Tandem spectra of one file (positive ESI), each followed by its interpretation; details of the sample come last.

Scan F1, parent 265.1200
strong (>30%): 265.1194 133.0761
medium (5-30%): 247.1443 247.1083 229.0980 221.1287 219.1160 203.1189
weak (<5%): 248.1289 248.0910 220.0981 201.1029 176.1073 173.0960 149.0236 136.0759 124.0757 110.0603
Precursor loses H2O to 247.1083. Fragments with one fitting formula: 133.0761 C8H9N2+. Ranked ion formulas (unconfirmed): C14H13N6+, score 0.09. Retention 2.4 min.

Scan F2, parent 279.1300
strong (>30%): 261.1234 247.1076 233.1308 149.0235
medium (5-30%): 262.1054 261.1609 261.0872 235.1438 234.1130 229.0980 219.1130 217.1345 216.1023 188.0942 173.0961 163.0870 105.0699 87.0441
Fragments with one fitting formula: 105.0699 C8H9+, 87.0441 C4H7O2+. Retention 2.6 min.

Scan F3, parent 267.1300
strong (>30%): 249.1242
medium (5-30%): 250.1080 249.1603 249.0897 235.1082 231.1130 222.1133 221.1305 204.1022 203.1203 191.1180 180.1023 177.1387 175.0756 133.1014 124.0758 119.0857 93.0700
Reads as calcium adduct ion (CaC10H27O3S+). Retention 2.5 min.

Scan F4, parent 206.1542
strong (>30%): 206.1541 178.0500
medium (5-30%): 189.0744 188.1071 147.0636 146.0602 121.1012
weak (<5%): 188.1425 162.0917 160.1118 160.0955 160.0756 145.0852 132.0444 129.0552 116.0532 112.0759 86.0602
Ion formula probably C13H20NO+. Retention 2.6 min.

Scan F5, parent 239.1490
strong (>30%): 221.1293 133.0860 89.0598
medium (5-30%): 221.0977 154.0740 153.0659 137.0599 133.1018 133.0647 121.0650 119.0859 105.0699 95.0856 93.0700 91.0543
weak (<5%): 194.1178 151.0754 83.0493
Fragments with one fitting formula: 153.0659 C7H9N2O2+, 133.1018 C10H13+, 133.0860 C6H13O3+, 89.0598 C4H9O2+. Possible markers: 133.0860 (polyethylene glycol unit), 89.0598 (polyethylene glycol unit). Retention 2.5 min.

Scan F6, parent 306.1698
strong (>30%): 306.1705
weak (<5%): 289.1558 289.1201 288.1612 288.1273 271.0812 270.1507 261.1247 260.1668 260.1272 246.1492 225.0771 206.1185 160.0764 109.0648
Ion formula probably C17H24NO4+. This scan alone may not settle the call. Retention 2.4 min.

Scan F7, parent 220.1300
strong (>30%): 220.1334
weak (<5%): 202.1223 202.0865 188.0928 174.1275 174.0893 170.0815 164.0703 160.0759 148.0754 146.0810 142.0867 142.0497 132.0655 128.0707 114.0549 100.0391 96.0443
Precursor loses C2H6O to 174.0893. Fragments with one fitting formula: 148.0754 C9H10NO+, 146.0810 C6H12NO3+, 142.0867 C7H12NO2+, 132.0655 C5H10NO3+, 128.0707 C6H10NO2+, 114.0549 C5H8NO2+, 100.0391 C4H6NO2+, 96.0443 C5H6NO+. Retention 2.5 min.

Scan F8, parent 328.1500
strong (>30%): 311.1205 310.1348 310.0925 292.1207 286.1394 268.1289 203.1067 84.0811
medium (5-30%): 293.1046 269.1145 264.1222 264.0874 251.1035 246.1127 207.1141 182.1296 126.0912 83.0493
Precursor loses C2H2O to 286.1394, C2H4O2 to 268.1289. Fragments with one fitting formula: 126.0912 C7H12NO+, 84.0811 C5H10N+, 83.0493 C5H7O+. Possible markers: 84.0811 (lysine or pipecolate immonium). Retention 2.6 min.

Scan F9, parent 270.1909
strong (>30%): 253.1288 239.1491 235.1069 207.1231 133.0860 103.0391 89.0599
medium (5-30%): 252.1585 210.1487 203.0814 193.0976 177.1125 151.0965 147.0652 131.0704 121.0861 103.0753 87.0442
Ion C11H28NO6+, likely [M+NH4]+ of C11H24O6; structure open. Retention 2.5 min.
Assigned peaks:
m/z 239.1491 C10H23O6+
m/z 207.1231 C9H19O5+
m/z 177.1125 C8H17O4+
m/z 151.0965 C6H15O4+
m/z 147.0652 C6H11O4+
m/z 133.0860 C6H13O3+
m/z 131.0704 C6H11O3+
m/z 121.0861 C5H13O3+
m/z 103.0753 C5H11O2+
m/z 103.0391 C4H7O3+
m/z 89.0599 C4H9O2+
m/z 87.0442 C4H7O2+

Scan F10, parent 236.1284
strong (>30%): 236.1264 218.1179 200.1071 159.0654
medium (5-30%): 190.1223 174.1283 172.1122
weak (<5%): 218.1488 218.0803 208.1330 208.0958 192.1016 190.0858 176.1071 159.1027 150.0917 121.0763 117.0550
Precursor loses H2O to 218.1179, 2 H2O to 200.1071, CH2O2 + H2O to 172.1122. Fragments with one fitting formula: 174.1283 C12H16N+, 172.1122 C12H14N+. Retention 2.4 min.

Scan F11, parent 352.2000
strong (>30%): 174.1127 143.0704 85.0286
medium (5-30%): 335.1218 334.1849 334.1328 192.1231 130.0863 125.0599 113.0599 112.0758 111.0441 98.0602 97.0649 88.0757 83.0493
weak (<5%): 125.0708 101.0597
Fragments with one fitting formula: 174.1127 C8H16NO3+, 143.0704 C7H11O3+, 130.0863 C6H12NO2+, 125.0599 C7H9O2+, 113.0599 C6H9O2+, 112.0758 C6H10NO+, 111.0441 C6H7O2+, 98.0602 C5H8NO+, 97.0649 C6H9O+, 88.0757 C4H10NO+, 85.0286 C4H5O2+, 83.0493 C5H7O+. Retention 2.4 min.

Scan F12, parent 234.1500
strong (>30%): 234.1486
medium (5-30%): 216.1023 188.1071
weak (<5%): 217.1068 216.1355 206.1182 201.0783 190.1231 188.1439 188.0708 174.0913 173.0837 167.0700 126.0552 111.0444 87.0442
Ion formula probably C14H20NO2+. Retention 2.5 min.

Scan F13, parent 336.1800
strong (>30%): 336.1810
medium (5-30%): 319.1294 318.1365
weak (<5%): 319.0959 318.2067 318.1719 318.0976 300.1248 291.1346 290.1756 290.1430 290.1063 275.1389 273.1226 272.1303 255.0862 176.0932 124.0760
Ion formula probably C18H26NO5+. This scan alone may not settle the call. Retention 2.4 min.

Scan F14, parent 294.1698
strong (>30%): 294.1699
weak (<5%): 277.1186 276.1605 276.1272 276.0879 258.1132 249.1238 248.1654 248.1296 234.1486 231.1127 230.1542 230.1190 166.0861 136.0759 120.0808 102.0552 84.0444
Ion formula probably C16H24NO4+. This scan alone may not settle the call. Retention 2.4 min.
Assigned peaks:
m/z 294.1699 C16H24NO4+ (precursor)
m/z 276.1605 C16H22NO3+
m/z 248.1654 C15H22NO2+
m/z 234.1486 C14H20NO2+
m/z 230.1542 C15H20NO+
m/z 166.0861 C9H12NO2+
m/z 136.0759 C8H10NO+
m/z 120.0808 C8H10N+
m/z 102.0552 C4H8NO2+
m/z 84.0444 C4H6NO+

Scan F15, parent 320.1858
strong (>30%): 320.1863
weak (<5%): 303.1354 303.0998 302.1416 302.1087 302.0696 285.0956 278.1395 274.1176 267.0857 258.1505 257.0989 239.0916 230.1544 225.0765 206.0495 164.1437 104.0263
Ion formula probably C18H26NO4+. This scan alone may not settle the call. Retention 2.3 min.

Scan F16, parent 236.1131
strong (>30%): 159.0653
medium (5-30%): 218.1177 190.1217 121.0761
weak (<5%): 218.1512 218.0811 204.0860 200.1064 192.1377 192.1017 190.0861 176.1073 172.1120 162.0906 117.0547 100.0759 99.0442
Likely triacetin, CC(=O)OCC(COC(C)=O)OC(C)=O (C9H14O6, [M+NH4]+). Retention 2.5 min.
Candidates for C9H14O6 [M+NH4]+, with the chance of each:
triacetin, CC(=O)OCC(COC(C)=O)OC(C)=O (0.81)
1,1-diacetyloxypropan-2-yl acetate, CC(=O)OC(C)C(OC(C)=O)OC(C)=O (0.04)
other (0.15)
Assigned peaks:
m/z 159.0653 C7H11O4+

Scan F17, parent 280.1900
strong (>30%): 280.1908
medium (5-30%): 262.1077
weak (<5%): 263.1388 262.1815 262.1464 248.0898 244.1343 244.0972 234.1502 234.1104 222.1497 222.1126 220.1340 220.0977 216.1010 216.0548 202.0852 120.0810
Ion formula probably C16H26NO3+. This scan alone may not settle the call. Retention 2.6 min.

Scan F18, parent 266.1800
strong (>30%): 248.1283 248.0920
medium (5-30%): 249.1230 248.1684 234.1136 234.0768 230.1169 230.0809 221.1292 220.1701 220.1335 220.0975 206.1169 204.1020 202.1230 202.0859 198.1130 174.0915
Precursor loses H2O to 248.1684. Retention 2.6 min.

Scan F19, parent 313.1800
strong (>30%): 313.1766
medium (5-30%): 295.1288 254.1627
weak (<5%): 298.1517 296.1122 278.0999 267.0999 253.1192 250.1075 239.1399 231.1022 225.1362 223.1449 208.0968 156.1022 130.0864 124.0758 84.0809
Fragments with one fitting formula: 124.0758 C7H10NO+, 84.0809 C5H10N+. Retention 2.4 min.

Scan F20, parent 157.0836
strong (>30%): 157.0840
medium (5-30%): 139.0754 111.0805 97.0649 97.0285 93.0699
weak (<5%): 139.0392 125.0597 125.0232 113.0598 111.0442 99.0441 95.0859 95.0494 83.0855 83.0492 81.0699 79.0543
Ion formula probably C6H14NaO3+. Another ion of the same compound would help confirm this. Retention 2.5 min.

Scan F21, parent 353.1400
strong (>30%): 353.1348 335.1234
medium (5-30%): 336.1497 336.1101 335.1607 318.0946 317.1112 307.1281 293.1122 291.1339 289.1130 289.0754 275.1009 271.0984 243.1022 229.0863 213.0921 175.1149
Unknown. Retention 2.3 min.

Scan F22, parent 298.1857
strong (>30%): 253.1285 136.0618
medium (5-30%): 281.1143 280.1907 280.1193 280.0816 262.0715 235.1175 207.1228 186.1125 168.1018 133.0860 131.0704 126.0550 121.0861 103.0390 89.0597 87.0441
Ion formula probably C12H28NO7+. Retention 2.5 min.
Assigned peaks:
m/z 253.1285 C10H21O7+
m/z 235.1175 C10H19O6+
m/z 207.1228 C9H19O5+
m/z 186.1125 C9H16NO3+
m/z 168.1018 C9H14NO2+
m/z 133.0860 C6H13O3+
m/z 131.0704 C6H11O3+
m/z 126.0550 C6H8NO2+
m/z 121.0861 C5H13O3+
m/z 103.0390 C4H7O3+
m/z 89.0597 C4H9O2+
m/z 87.0441 C4H7O2+

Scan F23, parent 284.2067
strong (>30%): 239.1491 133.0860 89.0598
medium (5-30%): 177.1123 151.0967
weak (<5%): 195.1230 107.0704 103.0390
Tentatively 3,6,9,12,15-Pentaoxaheptadecan-1-ol, CCOCCOCCOCCOCCOCCO (C12H26O6, [M+NH4]+). Retention 2.5 min.
Candidates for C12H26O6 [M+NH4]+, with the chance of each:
3,6,9,12,15-Pentaoxaheptadecan-1-ol, CCOCCOCCOCCOCCOCCO (0.55)
other (0.45)
Assigned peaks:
m/z 239.1491 C10H23O6+
m/z 195.1230 C8H19O5+
m/z 151.0967 C6H15O4+
m/z 133.0860 C6H13O3+
m/z 89.0598 C4H9O2+

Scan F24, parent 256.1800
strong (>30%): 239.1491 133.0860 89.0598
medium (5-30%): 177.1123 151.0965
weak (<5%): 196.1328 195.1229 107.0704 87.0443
Unassigned. Retention 2.3 min.

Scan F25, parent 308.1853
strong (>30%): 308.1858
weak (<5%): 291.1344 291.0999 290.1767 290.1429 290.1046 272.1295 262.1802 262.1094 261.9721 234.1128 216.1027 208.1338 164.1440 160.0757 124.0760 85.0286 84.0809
Ion formula probably C17H26NO4+. Retention 2.5 min.

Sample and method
Source given for the study: environmental samples
Acquired on: Q Exactive
Preparation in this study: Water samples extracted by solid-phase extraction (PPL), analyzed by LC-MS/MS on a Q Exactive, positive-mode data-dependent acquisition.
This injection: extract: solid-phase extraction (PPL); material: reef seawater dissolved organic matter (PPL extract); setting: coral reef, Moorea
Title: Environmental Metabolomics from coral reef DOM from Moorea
